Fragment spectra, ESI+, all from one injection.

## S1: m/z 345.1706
strong (>30%): 137.0595 [C8H9O2+]
medium (5-30%): 133.0636 [C9H9O+] 134.0688 151.0757 [C9H11O2+] 163.0750 [C10H11O2+] 295.1323 [C19H19O3+ (loss of CH6O2)] 327.1564 328.1620
weak (<5%): 131.0485 138.0660
What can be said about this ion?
Ion formula probably C20H25O5+. This ion alone may not settle the call. Retention 3.3 min.

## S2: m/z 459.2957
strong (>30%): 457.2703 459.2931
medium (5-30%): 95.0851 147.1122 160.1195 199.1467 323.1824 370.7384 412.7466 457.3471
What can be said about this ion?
Ion formula probably C24H43O8+. The call may need more than this one scan. Much of the strong signal is not assigned to this ion. Retention 4.7 min.

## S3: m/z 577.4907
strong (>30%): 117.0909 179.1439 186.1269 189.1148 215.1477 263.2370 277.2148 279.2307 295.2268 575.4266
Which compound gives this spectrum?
Small ions: 117.0909 C6H13O2+. No confident formula. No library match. Retention 9.1 min.

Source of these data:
Species: Homo sapiens
Acquired on: maXis impact HD
Extract: 90% ethanol-water
Method: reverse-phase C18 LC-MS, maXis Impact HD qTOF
Material: stool (fecal swab)
Study: American Gut Phase 1 - Metabolomics
Accession: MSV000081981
